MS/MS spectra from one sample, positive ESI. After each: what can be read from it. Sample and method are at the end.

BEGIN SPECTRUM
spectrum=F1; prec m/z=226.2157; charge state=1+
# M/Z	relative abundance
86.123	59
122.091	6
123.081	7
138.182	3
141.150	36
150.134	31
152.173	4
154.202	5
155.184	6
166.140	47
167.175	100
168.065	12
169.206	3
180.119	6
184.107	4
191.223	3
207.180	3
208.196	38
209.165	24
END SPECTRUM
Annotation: Ion formula probably C14H28NO+. Some main peaks are unassigned, so the spectrum may be mixed. RT 3922 s.

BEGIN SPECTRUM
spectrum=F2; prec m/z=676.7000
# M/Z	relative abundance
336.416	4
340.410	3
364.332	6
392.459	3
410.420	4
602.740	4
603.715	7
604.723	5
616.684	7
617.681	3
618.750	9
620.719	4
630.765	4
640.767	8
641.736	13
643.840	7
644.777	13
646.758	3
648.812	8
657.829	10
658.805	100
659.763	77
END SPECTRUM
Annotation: Likely inorganic or metal-containing ion. (p = 0.65). RT 4040 s.

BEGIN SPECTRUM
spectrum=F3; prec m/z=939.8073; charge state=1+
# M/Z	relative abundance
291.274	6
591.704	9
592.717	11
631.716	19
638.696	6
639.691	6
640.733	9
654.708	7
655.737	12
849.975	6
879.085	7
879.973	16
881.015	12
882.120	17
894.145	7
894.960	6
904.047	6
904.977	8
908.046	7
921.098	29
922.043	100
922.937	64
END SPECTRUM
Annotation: Ion formula probably C59H107N2O6+. This ion alone may not settle the call. RT 4183 s.

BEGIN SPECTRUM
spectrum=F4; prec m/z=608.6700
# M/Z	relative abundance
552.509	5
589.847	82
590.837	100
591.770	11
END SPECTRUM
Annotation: Likely inorganic or metal-containing ion. (p = 0.65). RT 4186 s.

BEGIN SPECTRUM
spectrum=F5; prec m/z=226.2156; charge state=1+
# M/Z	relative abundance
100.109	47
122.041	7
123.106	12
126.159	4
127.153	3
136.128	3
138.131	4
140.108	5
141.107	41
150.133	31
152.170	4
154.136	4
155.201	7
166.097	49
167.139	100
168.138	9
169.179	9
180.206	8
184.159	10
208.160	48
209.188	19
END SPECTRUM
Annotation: Ion formula probably C14H28NO+. Some main peaks are unassigned, so the spectrum may be mixed. RT 4196 s.

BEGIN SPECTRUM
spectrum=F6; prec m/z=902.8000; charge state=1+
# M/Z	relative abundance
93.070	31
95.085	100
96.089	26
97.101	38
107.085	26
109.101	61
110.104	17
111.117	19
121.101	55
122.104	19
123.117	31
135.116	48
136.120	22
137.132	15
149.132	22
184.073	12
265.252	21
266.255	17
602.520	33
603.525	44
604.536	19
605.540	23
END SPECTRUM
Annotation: By mass alone: 149.132 C11H17+, 137.132 C10H17+, 135.116 C10H15+, 123.117 C9H15+, 121.101 C9H13+, 111.117 C8H15+, 109.101 C8H13+, 107.085 C8H11+, 97.101 C7H13+, 95.085 C7H11+, 93.070 C7H9+. RT 4213 s.

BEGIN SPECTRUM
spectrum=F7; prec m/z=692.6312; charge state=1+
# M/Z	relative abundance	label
369.407	100	C25H53O+
674.952	5
675.830	27
END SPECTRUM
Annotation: Likely the lipid CE 20:3 (C47H78O2, [M+NH4]+). (p = 0.73). RT 4319 s.

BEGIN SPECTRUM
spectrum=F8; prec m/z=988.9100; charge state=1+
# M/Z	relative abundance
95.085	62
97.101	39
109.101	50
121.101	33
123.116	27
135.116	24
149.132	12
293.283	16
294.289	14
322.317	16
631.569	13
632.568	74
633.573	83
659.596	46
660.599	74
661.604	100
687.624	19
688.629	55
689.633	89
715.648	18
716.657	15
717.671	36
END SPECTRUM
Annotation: Ion formula probably C63H120NO6+. What was isolated is the M+2 isotope of that ion. (p = 0.69). RT 4373 s.

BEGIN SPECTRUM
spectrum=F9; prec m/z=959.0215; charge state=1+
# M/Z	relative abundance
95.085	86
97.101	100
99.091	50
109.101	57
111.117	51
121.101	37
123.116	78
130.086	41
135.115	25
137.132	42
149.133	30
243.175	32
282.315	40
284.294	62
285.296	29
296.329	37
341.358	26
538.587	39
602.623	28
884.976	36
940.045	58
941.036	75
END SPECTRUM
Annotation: By mass alone: 137.132 C10H17+, 123.116 C9H15+, 121.101 C9H13+, 111.117 C8H15+, 109.101 C8H13+, 99.091 C5H11N2+, 97.101 C7H13+, 95.085 C7H11+. RT 4426 s.

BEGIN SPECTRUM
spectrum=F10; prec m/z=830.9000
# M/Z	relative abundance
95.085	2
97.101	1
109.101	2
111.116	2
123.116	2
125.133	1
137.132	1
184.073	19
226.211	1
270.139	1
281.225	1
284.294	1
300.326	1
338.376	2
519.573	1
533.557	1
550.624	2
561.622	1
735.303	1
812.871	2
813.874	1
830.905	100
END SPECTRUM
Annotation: By mass alone: 123.116 C9H15+, 111.116 C8H15+, 109.101 C8H13+, 95.085 C7H11+. RT 4442 s.

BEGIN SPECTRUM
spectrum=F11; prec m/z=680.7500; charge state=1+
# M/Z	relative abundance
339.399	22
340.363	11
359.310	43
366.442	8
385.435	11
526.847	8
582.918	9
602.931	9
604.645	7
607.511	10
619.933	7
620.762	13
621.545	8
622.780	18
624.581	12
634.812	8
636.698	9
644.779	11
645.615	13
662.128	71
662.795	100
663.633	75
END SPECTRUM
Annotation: Likely inorganic or metal-containing ion. (p = 0.65). RT 4496 s.

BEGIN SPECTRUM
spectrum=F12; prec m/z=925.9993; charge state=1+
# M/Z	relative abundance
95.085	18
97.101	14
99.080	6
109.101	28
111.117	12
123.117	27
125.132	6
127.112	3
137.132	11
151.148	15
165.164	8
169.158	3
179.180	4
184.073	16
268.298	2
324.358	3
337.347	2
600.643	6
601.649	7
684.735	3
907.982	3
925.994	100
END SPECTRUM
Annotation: By mass alone: 165.164 C12H21+, 151.148 C11H19+, 137.132 C10H17+, 127.112 C8H15O+, 125.132 C9H17+, 123.117 C9H15+, 111.117 C8H15+, 109.101 C8H13+, 97.101 C7H13+, 95.085 C7H11+. RT 4507 s.

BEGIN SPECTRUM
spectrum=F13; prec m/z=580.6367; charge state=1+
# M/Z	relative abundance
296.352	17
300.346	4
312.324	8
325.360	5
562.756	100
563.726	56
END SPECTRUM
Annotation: Ion formula probably C39H82NO+. RT 4536 s.

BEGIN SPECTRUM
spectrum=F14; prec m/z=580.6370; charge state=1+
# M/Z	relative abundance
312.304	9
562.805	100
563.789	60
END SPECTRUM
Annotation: Ion formula probably C39H82NO+. RT 4604 s.

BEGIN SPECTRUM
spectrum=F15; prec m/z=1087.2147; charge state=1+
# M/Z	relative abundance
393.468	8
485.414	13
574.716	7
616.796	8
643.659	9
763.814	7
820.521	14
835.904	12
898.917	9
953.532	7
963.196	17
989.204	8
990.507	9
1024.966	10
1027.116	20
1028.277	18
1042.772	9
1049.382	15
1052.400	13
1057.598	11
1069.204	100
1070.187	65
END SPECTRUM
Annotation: Losses from the precursor: NH3 to 1070.187, H2O to 1069.204. RT 4618 s.

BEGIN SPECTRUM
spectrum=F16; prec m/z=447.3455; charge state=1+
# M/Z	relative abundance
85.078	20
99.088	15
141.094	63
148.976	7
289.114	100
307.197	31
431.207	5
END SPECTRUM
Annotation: Ion formula probably C28H47O4+. Some main peaks are unassigned, so the spectrum may be mixed. RT 4716 s.

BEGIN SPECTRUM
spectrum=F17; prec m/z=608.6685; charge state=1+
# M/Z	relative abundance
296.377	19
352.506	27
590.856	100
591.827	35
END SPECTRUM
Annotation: Likely inorganic or metal-containing ion. A better scan would help confirm this. (p = 0.77). RT 4811 s.

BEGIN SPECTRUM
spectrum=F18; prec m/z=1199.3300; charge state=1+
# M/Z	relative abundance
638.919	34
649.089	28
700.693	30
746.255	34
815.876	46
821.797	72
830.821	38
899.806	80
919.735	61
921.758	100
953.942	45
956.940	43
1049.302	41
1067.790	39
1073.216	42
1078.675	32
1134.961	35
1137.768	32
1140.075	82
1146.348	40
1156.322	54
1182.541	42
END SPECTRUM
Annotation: Losses from the precursor: HNCO to 1156.322. RT 4831 s.

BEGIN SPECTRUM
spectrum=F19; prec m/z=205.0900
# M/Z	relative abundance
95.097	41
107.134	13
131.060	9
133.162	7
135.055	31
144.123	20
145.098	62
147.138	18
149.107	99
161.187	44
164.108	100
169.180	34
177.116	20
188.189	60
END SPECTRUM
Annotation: Not annotated. RT 4936 s.

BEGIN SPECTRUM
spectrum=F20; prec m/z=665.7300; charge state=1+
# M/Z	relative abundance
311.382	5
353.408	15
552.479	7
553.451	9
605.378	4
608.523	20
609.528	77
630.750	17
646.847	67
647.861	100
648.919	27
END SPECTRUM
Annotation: Likely inorganic or metal-containing ion. (p = 0.65). RT 5042 s.

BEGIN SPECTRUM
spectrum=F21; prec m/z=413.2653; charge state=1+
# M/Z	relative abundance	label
170.962	3
189.052	3
255.246	6
269.289	9
273.330	3
301.142	100	C16H22NaO4+
302.173	8
313.124	4
353.249	9	C24H33O2+ loss of H5NaO2
377.226	5
394.340	4
395.328	30
396.311	7
END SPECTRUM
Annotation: Ion formula probably C24H38NaO4+. Class: Benzene and substituted derivatives. (p = 0.68). RT 5074 s.
Candidates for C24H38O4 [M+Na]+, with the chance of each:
  Diisooctyl phthalate, CC(C)CCCCCOC(=O)c1ccccc1C(=O)OCCCCCC(C)C (6%)
  Dioctyl Phthalate, CCCCCCCCOC(=O)c1ccccc1C(=O)OCCCCCCCC (5%)
  none of these (89%)

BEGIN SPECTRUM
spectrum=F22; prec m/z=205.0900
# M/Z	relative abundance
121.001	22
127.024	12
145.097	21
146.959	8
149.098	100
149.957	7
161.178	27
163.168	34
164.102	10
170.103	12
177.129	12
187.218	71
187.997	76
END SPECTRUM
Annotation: No confident match or formula. RT 5328 s.

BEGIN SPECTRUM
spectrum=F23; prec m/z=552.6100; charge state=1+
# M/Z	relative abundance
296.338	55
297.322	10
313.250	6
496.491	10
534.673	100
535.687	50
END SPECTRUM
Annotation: Likely inorganic or metal-containing ion. (p = 0.80). RT 5380 s.

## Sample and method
Sample origin: Homo sapiens
Acquired on: LTQ Orbitrap Velos
Study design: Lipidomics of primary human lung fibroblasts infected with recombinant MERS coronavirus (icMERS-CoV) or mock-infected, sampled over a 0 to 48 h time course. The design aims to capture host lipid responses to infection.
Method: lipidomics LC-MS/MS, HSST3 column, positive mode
Treatment: mock infection (control)
Time: 0 h
Material: primary lung fibroblasts
Title: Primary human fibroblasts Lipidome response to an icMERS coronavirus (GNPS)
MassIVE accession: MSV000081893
